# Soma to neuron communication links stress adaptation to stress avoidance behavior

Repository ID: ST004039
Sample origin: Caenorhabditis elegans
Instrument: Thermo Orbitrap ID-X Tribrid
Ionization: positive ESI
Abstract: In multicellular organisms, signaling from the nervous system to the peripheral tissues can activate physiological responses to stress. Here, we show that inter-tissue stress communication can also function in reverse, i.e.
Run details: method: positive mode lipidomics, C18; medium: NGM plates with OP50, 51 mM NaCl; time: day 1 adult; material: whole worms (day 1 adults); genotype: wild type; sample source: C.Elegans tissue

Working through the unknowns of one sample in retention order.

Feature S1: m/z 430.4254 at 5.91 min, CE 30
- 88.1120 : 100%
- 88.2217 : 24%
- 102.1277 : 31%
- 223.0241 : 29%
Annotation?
Tentative composition C26H56NO3+. The spectrum may be mixed.
Peak formulas, by exact mass: 102.1277 C6H16N+ | 88.1120 C5H14N+

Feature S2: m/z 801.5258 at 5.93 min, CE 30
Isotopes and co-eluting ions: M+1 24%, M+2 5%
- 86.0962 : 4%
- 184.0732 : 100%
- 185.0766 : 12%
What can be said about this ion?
Probably PC 38:9, C46H74NO8P, as [M+H]+. The selected precursor is its M+1 isotope peak.

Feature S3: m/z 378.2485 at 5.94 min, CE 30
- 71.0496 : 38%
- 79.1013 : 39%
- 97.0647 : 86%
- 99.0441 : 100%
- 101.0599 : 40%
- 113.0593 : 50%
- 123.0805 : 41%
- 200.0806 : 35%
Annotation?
Likely formula C18H32O7 ([M+NH4]+, ion C18H36NO7+). The spectrum may be mixed.
Peak formulas, by exact mass: 123.0805 C8H11O+ | 113.0593 C6H9O2+ | 101.0599 C5H9O2+ | 99.0441 C5H7O2+ | 97.0647 C6H9O+ | 71.0496 C4H7O+

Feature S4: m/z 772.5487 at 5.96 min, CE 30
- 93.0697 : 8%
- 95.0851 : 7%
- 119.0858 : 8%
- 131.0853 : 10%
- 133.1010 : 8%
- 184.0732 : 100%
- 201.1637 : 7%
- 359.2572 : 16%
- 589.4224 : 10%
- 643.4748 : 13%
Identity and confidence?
A weak lead: PC 34:3;O, C42H78NO9P, [M+H]+. The spectrum may be mixed.
Peak formulas, by exact mass: 589.4224 C32H62O7P+ loss of C10H17NO2 | 359.2572 C23H35O3+ | 201.1637 C15H21+ | 184.0732 C5H15NO4P+ | 133.1010 C10H13+ | 131.0853 C10H11+ | 119.0858 C9H11+ | 95.0851 C7H11+ | 93.0697 C7H9+

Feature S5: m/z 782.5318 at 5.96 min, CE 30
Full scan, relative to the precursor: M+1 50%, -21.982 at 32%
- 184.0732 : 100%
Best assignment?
Tentative composition C43H77NO9P+.
Peak formulas, by exact mass: 184.0732 C5H15NO4P+

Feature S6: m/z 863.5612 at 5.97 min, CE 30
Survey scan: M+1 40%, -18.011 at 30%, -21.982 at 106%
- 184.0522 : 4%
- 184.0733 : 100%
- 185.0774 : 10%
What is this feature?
Tentative composition C48H81NO10P+. The selected precursor is its M+1 isotope peak.

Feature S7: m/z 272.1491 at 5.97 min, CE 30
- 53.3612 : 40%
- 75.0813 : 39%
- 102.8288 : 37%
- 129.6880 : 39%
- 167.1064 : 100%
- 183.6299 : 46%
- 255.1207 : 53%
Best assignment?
Ion formula C13H22NO5+; adduct and structure open. The spectrum may be mixed.

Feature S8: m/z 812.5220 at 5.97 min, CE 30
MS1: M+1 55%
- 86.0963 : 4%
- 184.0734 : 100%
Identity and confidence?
Tentative composition C47H75NO8P+.
Peak formulas, by exact mass: 184.0734 C5H15NO4P+

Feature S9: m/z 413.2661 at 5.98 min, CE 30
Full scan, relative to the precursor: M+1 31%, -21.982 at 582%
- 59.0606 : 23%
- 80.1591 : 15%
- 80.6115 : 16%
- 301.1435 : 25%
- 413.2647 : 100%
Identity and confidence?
Ion formula C24H38NaO4+; adduct and structure open. This scan alone may not settle the call.

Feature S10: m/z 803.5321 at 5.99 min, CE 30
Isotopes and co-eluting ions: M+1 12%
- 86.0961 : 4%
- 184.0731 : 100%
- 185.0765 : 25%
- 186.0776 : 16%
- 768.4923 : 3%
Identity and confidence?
Tentative composition C45H76N2O8P+. Another ion of the same compound would help confirm this.
Peak formulas, by exact mass: 184.0731 C5H15NO4P+ | 86.0961 C5H12N+

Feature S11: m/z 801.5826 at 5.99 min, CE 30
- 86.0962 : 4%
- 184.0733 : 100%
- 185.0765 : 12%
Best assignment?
Tentative composition C44H83NO9P+. Likely class: Glycerophospholipids. The selected precursor is its M+1 isotope peak. The spectrum may be mixed.

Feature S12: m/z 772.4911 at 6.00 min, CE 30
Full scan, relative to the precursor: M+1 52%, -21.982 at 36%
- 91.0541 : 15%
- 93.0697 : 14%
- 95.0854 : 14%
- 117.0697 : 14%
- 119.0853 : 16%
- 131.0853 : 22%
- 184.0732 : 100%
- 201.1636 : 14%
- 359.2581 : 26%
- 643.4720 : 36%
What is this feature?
Probably PC 36:9, C44H70NO8P, as [M+H]+. This scan alone may not settle the call.
Peak formulas, by exact mass: 643.4720 C43H63O4+ loss of CH8NO4P | 359.2581 C23H35O3+ | 201.1636 C15H21+ | 184.0732 C5H15NO4P+ | 131.0853 C10H11+ | 119.0853 C9H11+ | 117.0697 C9H9+ | 95.0854 C7H11+ | 93.0697 C7H9+ | 91.0541 C7H7+

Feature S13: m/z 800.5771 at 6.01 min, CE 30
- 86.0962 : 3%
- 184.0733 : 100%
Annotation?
Tentative composition C44H83NO9P+. Likely class: Glycerophospholipids. The spectrum may be mixed.
Peak formulas, by exact mass: 184.0733 C5H15NO4P+

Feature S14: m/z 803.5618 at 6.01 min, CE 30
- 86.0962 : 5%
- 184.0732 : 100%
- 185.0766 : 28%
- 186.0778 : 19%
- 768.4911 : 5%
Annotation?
Tentative composition C43H81NO10P+. The selected precursor is its M+1 isotope peak. The spectrum may be mixed.

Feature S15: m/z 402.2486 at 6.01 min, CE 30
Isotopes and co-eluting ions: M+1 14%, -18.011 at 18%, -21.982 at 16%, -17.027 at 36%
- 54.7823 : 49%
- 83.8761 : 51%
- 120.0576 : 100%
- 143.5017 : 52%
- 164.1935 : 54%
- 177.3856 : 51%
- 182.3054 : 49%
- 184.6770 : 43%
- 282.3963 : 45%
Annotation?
Tentative composition C20H36NO7+. Another ion of the same compound would help confirm this. Much of the strong signal is not assigned to this ion.

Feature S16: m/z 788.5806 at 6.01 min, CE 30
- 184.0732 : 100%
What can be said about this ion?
Tentative composition C43H83NO9P+. The spectrum may be mixed.
Peak formulas, by exact mass: 184.0732 C5H15NO4P+

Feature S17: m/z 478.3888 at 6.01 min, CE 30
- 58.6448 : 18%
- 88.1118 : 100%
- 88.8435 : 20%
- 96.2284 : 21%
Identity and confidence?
Tentative composition C29H52NO4+. This scan alone may not settle the call. The spectrum may be mixed.
Peak formulas, by exact mass: 88.1118 C5H14N+

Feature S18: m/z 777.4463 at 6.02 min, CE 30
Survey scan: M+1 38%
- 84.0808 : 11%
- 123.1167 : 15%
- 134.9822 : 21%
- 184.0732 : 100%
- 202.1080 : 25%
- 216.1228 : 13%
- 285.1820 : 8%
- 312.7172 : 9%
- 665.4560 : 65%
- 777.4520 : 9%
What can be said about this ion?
Fragments with one fitting formula: 123.1167 C9H15+, 84.0808 C5H10N+. No formula scored well. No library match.

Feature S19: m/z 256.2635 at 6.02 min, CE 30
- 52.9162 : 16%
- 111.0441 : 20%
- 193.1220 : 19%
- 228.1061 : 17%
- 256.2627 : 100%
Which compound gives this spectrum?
Tentative composition C16H34NO+.

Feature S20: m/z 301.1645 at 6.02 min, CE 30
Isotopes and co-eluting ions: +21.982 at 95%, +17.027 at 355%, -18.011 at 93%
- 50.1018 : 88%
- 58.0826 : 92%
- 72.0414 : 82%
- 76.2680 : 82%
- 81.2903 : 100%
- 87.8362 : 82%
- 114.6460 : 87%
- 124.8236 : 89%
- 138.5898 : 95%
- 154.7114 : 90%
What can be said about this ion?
Tentative composition C15H25O6+. Another ion of the same compound would help confirm this. Much of the strong signal is not assigned to this ion.

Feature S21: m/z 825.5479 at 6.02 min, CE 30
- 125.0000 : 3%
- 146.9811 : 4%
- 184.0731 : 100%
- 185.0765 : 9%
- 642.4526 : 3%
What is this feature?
Tentative composition C45H79NO10P+. The selected precursor is its M+1 isotope peak. The spectrum may be mixed.

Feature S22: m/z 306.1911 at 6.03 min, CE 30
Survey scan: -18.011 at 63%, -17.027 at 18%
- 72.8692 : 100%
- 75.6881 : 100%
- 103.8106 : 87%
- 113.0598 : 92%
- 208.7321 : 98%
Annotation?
Ion formula C14H28NO6+; adduct and structure open. This scan alone may not settle the call. Much of the strong signal is not assigned to this ion.

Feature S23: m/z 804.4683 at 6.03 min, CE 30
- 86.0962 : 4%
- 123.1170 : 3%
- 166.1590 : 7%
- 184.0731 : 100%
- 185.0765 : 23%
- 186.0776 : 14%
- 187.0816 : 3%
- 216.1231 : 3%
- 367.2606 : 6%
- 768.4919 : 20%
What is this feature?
Fragments with one fitting formula: 166.1590 C11H20N+. No formula scored well. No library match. The spectrum may be mixed.

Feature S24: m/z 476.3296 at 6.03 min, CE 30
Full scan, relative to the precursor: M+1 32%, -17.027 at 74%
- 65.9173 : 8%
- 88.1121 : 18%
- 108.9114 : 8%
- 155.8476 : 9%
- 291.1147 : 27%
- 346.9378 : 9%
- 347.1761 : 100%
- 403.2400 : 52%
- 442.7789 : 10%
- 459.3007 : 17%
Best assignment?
Tentatively bis(2,4-ditert-butylphenyl) hydrogen phosphite, CC(C)(C)c1ccc(OP(O)Oc2ccc(C(C)(C)C)cc2C(C)(C)C)c(C(C)(C)C)c1 (C28H43O3P, [M+NH4]+). Likely class: Benzene and substituted derivatives. This scan alone may not settle the call.
Chance of each structure for C28H43O3P [M+NH4]+: bis(2,4-ditert-butylphenyl) hydrogen phosphite, CC(C)(C)c1ccc(OP(O)Oc2ccc(C(C)(C)C)cc2C(C)(C)C)c(C(C)(C)C)c1 0.53 | not listed 0.47
Peak formulas, by exact mass: 459.3007 C28H44O3P+ loss of NH3 | 347.1761 C20H28O3P+ loss of C8H19N | 291.1147 C16H20O3P+ loss of C12H27N

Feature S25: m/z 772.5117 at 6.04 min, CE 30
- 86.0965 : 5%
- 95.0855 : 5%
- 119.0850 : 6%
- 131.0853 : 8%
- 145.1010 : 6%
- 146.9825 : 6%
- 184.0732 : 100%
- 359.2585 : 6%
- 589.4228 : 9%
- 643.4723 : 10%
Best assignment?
A weak lead: PS 35:3, C41H74NO10P, [M+H]+. The spectrum may be mixed.
Peak formulas, by exact mass: 184.0732 C5H15NO4P+ | 145.1010 C11H13+ | 131.0853 C10H11+ | 119.0850 C9H11+ | 95.0855 C7H11+ | 86.0965 C5H12N+

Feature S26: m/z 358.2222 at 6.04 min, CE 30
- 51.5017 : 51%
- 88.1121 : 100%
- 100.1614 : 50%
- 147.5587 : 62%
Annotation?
Tentative composition C18H32NO6+. Another ion of the same compound would help confirm this. Much of the strong signal is not assigned to this ion. The spectrum may be mixed.

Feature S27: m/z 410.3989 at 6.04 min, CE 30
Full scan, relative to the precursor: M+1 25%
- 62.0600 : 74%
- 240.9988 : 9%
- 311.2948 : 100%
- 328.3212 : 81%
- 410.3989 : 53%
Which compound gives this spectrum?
Tentative composition C26H52NO2+.
Peak formulas, by exact mass: 410.3989 C26H52NO2+ (precursor) | 328.3212 C20H42NO2+ loss of C6H10 | 62.0600 C2H8NO+

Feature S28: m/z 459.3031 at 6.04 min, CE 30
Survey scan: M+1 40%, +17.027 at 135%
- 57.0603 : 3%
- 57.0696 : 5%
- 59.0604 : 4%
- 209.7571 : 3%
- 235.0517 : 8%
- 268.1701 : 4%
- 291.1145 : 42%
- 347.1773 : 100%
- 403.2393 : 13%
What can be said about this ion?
Tentative composition C28H44O3P+.

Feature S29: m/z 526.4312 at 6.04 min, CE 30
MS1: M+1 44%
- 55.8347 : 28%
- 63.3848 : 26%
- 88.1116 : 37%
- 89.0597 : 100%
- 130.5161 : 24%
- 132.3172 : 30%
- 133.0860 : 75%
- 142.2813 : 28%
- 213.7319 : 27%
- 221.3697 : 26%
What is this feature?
Tentative composition C27H60NO8+. Much of the strong signal is not assigned to this ion.

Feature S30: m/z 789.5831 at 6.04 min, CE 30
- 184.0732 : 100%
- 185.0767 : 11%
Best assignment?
Tentative composition C43H83NO9P+. The spectrum may be mixed.

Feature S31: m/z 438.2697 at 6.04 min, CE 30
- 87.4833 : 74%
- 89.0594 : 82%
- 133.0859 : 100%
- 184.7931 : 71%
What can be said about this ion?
Tentative composition C20H40NO9+. This scan alone may not settle the call. The spectrum may be mixed.
Peak formulas, by exact mass: 133.0859 C6H13O3+ | 89.0594 C4H9O2+

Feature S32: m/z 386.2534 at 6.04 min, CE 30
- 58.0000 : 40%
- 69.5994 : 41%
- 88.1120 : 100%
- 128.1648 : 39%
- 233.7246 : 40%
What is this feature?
Tentative composition C20H36NO6+. Much of the strong signal is not assigned to this ion. The spectrum may be mixed.

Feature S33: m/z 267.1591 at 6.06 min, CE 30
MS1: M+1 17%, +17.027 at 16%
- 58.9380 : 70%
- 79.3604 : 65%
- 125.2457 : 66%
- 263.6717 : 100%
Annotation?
Ion formula C15H23O4+; adduct and structure open. This scan alone may not settle the call. Much of the strong signal is not assigned to this ion.

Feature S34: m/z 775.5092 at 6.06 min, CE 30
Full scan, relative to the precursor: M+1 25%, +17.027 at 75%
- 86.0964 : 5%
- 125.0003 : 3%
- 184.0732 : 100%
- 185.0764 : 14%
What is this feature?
Tentative composition C44H73NO8P+. Likely class: Glycerophospholipids. The selected precursor is its M+1 isotope peak.
